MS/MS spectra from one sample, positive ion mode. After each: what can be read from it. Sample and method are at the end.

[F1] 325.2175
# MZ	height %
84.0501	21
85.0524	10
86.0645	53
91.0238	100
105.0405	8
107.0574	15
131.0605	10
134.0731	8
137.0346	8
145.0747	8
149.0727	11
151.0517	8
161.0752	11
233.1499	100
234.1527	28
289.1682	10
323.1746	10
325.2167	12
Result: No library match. No confident formula. Retention 22 s.

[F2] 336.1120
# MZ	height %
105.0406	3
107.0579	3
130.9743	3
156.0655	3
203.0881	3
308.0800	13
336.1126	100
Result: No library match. No confident formula. Neutral losses: C2H4 to 308.0800. By mass alone: 156.0655 C7H10NO3+. Retention 59 s.

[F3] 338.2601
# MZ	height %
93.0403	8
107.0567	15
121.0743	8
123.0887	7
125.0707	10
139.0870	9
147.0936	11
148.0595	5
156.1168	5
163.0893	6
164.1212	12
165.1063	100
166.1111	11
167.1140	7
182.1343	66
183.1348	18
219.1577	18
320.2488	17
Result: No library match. No confident formula. Neutral losses: H2O to 320.2488. By mass alone: 125.0707 C6H9N2O+. Retention 66 s.

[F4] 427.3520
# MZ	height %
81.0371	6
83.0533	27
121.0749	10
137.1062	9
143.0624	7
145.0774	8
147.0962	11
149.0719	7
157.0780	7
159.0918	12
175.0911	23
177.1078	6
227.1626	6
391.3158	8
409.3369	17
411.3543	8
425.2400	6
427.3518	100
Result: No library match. No confident formula. By mass alone: 159.0918 C10H11N2+. Retention 362 s.

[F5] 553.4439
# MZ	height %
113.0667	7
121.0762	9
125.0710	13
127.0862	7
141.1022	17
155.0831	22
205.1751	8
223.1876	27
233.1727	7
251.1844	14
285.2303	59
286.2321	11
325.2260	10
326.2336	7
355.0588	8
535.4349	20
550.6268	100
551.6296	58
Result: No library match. No confident formula. By mass alone: 141.1022 C7H13N2O+, 125.0710 C6H9N2O+, 121.0762 C7H9N2+. Retention 391 s.

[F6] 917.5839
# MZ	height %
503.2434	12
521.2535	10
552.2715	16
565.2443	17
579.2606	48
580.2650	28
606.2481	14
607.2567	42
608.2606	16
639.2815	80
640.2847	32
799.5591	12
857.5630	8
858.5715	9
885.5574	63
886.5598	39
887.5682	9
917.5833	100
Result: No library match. No confident formula. Neutral losses: CH4O to 885.5574, C2H4O2 to 857.5630. Retention 418 s.

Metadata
Organism or sample type: Moorena bouillonii
Mass spectrometer: impact HD
Material: cyanobacterial biomass
Latitude and longitude as deposited: 5.89 N, 162.06 W
Setting: Palmyra Atoll
Shrimp association: shrimp
Extract: dichloromethane-methanol (2:1)
Data set: Moorena bouillonii extracts
